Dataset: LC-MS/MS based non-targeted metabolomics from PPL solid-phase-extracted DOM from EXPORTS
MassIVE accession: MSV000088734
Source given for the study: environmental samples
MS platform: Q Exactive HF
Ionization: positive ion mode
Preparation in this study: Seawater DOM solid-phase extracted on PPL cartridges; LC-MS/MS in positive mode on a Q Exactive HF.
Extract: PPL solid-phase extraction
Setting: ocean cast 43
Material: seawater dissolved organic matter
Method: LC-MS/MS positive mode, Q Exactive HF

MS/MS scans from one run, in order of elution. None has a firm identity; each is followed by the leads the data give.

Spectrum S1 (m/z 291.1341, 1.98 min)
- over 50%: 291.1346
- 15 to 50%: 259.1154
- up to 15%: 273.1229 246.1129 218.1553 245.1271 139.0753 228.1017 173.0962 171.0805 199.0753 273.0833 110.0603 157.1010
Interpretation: Best ion formula, uncertain: C15H19N2O4+.

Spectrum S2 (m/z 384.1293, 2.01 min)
- over 50%: 74.0971 [C4H12N+]
- up to 15%: 57.0707 [C4H9+] 366.1188 [C17H20NO8+] 320.1166 348.1072 338.1247 [C16H20NO7+] 274.1069 302.1049 167.0699 [C9H11O3+] 190.0884 303.3337 260.0924 [C14H14NO4+] 328.9479 52.9229
Interpretation: Composition C17H22NO9+; not identified further. A better scan would help confirm this.

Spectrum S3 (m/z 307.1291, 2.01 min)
- over 50%: 307.1287 [C15H19N2O5+ precursor]
- 15 to 50%: 289.1182 261.1228
- up to 15%: 145.1018 [C11H13+] 173.0960 [C12H13O+] 201.0916 [C13H13O2+] 187.0752 [C12H11O2+] 263.1386 261.0797 200.1083 [C13H14NO+] 143.0862 [C11H11+] 147.0807 [C10H11O+] 189.0906 262.1071
Interpretation: Best ion formula, uncertain: C15H19N2O5+.

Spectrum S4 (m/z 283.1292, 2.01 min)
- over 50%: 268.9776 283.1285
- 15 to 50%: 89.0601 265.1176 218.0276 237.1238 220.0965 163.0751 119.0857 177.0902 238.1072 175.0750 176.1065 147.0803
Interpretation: Composition C13H19N2O5+; not identified further. Another ion of the same compound would help confirm this.

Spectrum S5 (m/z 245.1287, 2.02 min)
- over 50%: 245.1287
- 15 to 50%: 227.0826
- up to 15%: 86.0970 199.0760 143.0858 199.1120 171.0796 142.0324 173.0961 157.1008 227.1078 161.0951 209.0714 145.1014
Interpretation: Best ion formula, uncertain: C14H17N2O2+. May be an in-source fragment.

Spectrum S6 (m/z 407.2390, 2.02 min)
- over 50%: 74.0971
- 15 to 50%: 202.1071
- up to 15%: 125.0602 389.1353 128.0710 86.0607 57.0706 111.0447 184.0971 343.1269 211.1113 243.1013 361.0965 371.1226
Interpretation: Fragments with one fitting formula: 128.0710 C6H10NO2+, 125.0602 C7H9O2+, 111.0447 C6H7O2+, 86.0607 C4H8NO+, 74.0971 C4H12N+. Ranked ion formulas (unconfirmed): C18H35N2O8+ (score 0.26, explains 52%). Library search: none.

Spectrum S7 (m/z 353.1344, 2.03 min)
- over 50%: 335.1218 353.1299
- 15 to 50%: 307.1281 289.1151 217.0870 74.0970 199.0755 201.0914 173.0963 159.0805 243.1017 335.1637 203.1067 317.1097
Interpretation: Fragments with one fitting formula: 173.0963 C12H13O+, 74.0970 C4H12N+. No formula scored well. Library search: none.

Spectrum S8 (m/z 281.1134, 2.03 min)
- over 50%: 281.1129 [C13H17N2O5+ precursor] 263.1393 263.1033 [C13H15N2O4+]
- 15 to 50%: 124.0765 [C7H10NO+] 235.1067 147.0806 [C10H11O+] 161.0965 [C11H13O+] 175.0749 218.0816 [C12H12NO3+] 264.0873 [C13H14NO5+] 174.0911 [C11H12NO+] 119.0859 [C9H11+] 249.1245 190.0866 [C11H12NO2+]
Interpretation: C13H17N2O5+; most likely C13H16N2O5 as [M+H]+. No structure assigned. A better scan would help confirm this.

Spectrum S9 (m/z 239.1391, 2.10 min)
- over 50%: 239.1389 [C12H19N2O3+ precursor]
- 15 to 50%: 124.1122 [C8H14N+] 153.0661 [C7H9N2O2+]
- up to 15%: 177.1021 [C10H13N2O+] 89.0601 195.1132 [C10H15N2O2+] 122.0965 [C8H12N+] 221.1291 [C12H17N2O2+] 147.0809 [C10H11O+] 193.0846 193.1025 179.1180 [C10H15N2O+] 203.1182 [C12H15N2O+] 176.1071 [C11H14NO+]
Interpretation: C12H19N2O3+; most likely C12H18N2O3 as [M+H]+. No structure assigned.

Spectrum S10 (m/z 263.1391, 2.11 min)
- over 50%: 263.1390 [C14H19N2O3+ precursor]
- 15 to 50%: 245.1279
- up to 15%: 217.0863 [C13H13O3+] 161.0962 [C11H13O+] 189.0906 175.0754 [C11H11O2+] 145.1013 [C11H13+] 173.0961 [C12H13O+] 147.0809 [C10H11O+] 143.0859 [C11H11+] 231.1127 [C13H15N2O2+] 157.1010 [C12H13+] 220.0624 220.0396
Interpretation: Composition C14H19N2O3+; not identified further.

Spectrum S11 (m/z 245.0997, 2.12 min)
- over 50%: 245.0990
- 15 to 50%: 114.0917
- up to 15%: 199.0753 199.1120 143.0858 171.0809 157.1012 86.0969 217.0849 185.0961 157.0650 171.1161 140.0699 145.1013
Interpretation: Fragments with one fitting formula: 157.0650 C11H9O+, 145.1013 C11H13+, 143.0858 C11H11+, 114.0917 C6H12NO+, 86.0969 C5H12N+. Often a marker: 86.0969 (leucine or isoleucine immonium); isomers are possible. No formula scored well. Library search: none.

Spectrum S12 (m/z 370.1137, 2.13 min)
- over 50%: 74.0971 [C4H12N+]
- 15 to 50%: 306.0984 [C15H16NO6+]
- up to 15%: 352.1063 57.0706 [C4H9+] 334.0923 278.1014 324.1095 [C15H18NO7+] 173.0961 [C12H13O+] 370.1108 [C16H20NO9+ precursor] 352.1495 282.1703 264.0876 [C13H14NO5+] 306.1354 248.1289 [C14H18NO3+]
Interpretation: Best ion formula, uncertain: C16H20NO9+.

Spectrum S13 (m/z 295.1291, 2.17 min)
- over 50%: 295.1297 [C14H19N2O5+ precursor]
- 15 to 50%: 277.1181 192.1022 [C11H14NO2+] 218.1891 249.1223 277.1558 175.0759 [C11H11O2+] 161.0965 [C11H13O+]
- up to 15%: 203.0705 [C12H11O3+] 250.1076 [C13H16NO4+] 232.0969 [C13H14NO3+] 138.0921 [C8H12NO+] 159.0807 [C11H11O+] 189.0909 [C12H13O2+]
Interpretation: C14H19N2O5+; most likely C14H18N2O5 as [M+H]+. No structure assigned.
Ranked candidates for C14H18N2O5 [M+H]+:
0.27 NC(=O)CCC(NC(Cc1ccccc1)C(=O)O)C(=O)O
0.08 Aspartame, COC(=O)C(Cc1ccccc1)NC(=O)C(N)CC(=O)O
0.04 COc1cc(C=CCNC(CC(N)=O)C(=O)O)ccc1O
0.61 something else

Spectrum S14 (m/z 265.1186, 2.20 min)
- over 50%: 265.1186 [C13H17N2O4+ precursor]
- 15 to 50%: 247.1078 [C13H15N2O3+] 247.1440
- up to 15%: 233.1280 159.0807 [C11H11O+] 219.1130 [C12H15N2O2+] 173.0960 [C12H13O+] 215.1181 192.1022 [C11H14NO2+] 219.1055 135.0808 [C9H11O+] 105.0705 [C8H9+] 176.1075 [C11H14NO+] 147.0803 [C10H11O+]
Interpretation: C13H17N2O4+; most likely C13H16N2O4 as [M+H]+. No structure assigned.
Ranked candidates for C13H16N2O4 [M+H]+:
0.19 COc1ccc(C2=NNC(=O)CC2CO)cc1OC
0.81 something else

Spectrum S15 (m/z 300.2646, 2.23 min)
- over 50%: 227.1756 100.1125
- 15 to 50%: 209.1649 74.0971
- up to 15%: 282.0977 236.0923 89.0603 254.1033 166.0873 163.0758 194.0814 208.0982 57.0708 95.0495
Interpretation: Ranked ion formulas (unconfirmed): C16H34N3O2+ (score 0.55, explains 57%). Top candidate: [M+H]+ of C16H33N3O2. Under C16H34N3O2+: peaks explained: 227.1756 C12H23N2O2+, 100.1125 C6H14N+, 74.0971 C4H12N+. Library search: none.

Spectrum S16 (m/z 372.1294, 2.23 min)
- over 50%: 74.0971 [C4H12N+]
- up to 15%: 263.0920 [C14H15O5+] 354.1190 [C16H20NO8+] 290.1043 [C15H16NO5+] 57.0706 [C4H9+] 291.0848 223.8999 249.0765 [C13H13O5+] 89.0600 [C4H9O2+] 124.0762 [C7H10NO+] 326.1223 294.0989 [C14H16NO6+] 177.0562 [C10H9O3+] 163.1276
Interpretation: Composition C16H22NO9+; not identified further. A better scan would help confirm this.

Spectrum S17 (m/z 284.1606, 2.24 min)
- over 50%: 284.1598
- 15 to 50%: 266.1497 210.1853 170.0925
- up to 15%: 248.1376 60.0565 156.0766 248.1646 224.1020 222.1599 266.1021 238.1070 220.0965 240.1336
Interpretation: Fragments with one fitting formula: 170.0925 C7H12N3O2+. No formula scored well. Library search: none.

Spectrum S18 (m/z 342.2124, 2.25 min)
- over 50%: 74.0971 103.0396 [C4H7O3+] 342.2131 [C14H32NO8+ precursor]
- 15 to 50%: 89.0604 [C4H9O2+] 324.1077 87.0446 [C4H7O2+] 296.1140 306.0983 133.0864 [C6H13O3+] 250.1096 278.1031
- up to 15%: 147.0808 [C10H11O+] 264.0876 236.0943
Interpretation: Best ion formula, uncertain: C14H32NO8+.

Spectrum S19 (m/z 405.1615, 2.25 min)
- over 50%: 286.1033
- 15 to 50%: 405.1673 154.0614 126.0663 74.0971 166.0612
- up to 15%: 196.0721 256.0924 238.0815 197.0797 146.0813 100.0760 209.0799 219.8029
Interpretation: Fragments with one fitting formula: 166.0612 C7H8N3O2+, 154.0614 C6H8N3O2+, 146.0813 C6H12NO3+, 126.0663 C5H8N3O+, 100.0760 C5H10NO+, 74.0971 C4H12N+. No formula scored well. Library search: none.

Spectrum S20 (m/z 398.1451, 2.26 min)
- over 50%: 74.0971 [C4H12N+]
- up to 15%: 57.0706 [C4H9+] 380.1371 362.0810 316.1204 83.0499 [C5H7O+] 302.1035 [C16H16NO5+] 232.0961 288.1238 [C16H18NO4+] 99.0447 [C5H7O2+] 334.0901 163.0760 343.2855 119.0860
Interpretation: Best ion formula, uncertain: C18H24NO9+. A better scan would help confirm this.

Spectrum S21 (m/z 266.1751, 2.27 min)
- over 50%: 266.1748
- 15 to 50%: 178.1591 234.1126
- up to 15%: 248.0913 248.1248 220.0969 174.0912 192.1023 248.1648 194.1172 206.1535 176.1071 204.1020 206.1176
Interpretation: Composition C15H24NO3+; not identified further.

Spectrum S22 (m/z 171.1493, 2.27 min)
- over 50%: 89.0714 [C3H9N2O+] 72.0450 [C3H6NO+] 171.1492 [C9H19N2O+ precursor]
- 15 to 50%: 83.0861 [C6H11+]
- up to 15%: 126.0917 [C7H12NO+] 55.0549 [C4H7+] 111.0445 143.0855 148.9770 108.0811 [C7H10N+] 125.0599 156.0921 128.0622 97.0651 [C6H9O+]
Interpretation: C9H19N2O+; most likely C9H18N2O as [M+H]+. No structure assigned.
Ranked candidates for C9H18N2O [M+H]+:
0.14 3-Cyclohexyl-1,1-dimethylurea, CN(C)C(=O)NC1CCCCC1
0.86 something else

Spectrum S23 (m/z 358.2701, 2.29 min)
- over 50%: 114.0917 [C6H12NO+] 358.2694 [C18H36N3O4+ precursor] 228.1597 [C12H22NO3+] 74.0970 [C4H12N+]
- 15 to 50%: 245.1858 227.1758 [C12H23N2O2+] 341.2428 96.0812 [C6H10N+] 132.1020 [C6H14NO2+] 340.2616 [C18H34N3O3+]
- up to 15%: 209.1649 [C12H21N2O+] 69.0705 [C5H9+] 57.0706 [C4H9+] 79.0549 [C6H7+]
Interpretation: Tentatively 6-[6-(6-aminohexanoylamino)hexanoylamino]hexanoic acid, NCCCCCC(=O)NCCCCCC(=O)NCCCCCC(=O)O (C18H35N3O4, [M+H]+).
Ranked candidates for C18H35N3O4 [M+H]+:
0.69 6-[6-(6-aminohexanoylamino)hexanoylamino]hexanoic acid, NCCCCCC(=O)NCCCCCC(=O)NCCCCCC(=O)O
0.31 something else

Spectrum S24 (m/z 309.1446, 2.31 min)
- over 50%: 309.1446 [C15H21N2O5+ precursor] 265.1544
- 15 to 50%: 291.1340 247.1447 [C14H19N2O2+] 291.0957 230.1180 [C14H16NO2+] 202.1224 [C13H16NO+] 263.1384 162.0911 [C10H12NO+] 160.0757 [C10H10NO+] 175.0748 173.0964 [C12H13O+] 218.1178 [C13H16NO2+] 292.0809
Interpretation: Composition C15H21N2O5+; not identified further.

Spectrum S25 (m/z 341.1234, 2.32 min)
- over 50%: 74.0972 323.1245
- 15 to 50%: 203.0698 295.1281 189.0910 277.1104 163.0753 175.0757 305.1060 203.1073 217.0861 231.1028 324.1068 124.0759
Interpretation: Best ion formula, uncertain: C16H21O8+. A better scan would help confirm this.

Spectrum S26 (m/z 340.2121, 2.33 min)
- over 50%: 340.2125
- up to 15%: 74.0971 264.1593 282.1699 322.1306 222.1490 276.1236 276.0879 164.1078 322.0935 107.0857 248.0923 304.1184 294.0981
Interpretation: Best ion formula, uncertain: C18H30NO5+.

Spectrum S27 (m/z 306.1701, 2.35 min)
- over 50%: 306.1703 [C17H24NO4+ precursor]
- 15 to 50%: 274.1440 [C16H20NO3+] 288.1605 [C17H22NO3+]
- up to 15%: 96.0812 [C6H10N+] 256.1337 [C16H18NO2+] 228.1388 [C15H18NO+] 288.1249 190.0868 [C11H12NO2+] 260.1664 [C16H22NO2+] 288.1942 228.1008 260.1343 232.0980 [C13H14NO3+] 260.0957
Interpretation: C17H24NO4+; most likely C17H23NO4 as [M+H]+. No structure assigned.

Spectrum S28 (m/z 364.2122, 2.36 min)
- over 50%: 364.2154 [C20H30NO5+ precursor]
- 15 to 50%: 332.1862 [C19H26NO4+] 74.0972 [C4H12N+]
- up to 15%: 346.1347 124.1124 [C8H14N+] 346.0923 347.1236 318.1009 300.1291 138.0552 [C7H8NO2+] 318.1393 57.0706 [C4H9+] 203.1059 230.1190 [C14H16NO2+]
Interpretation: Best ion formula, uncertain: C20H30NO5+.

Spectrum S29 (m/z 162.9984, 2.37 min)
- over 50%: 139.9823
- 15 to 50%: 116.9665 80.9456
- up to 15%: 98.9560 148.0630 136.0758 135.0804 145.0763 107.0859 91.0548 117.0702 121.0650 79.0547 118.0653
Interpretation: Likely inorganic or metal-containing ion. A better scan would help confirm this.
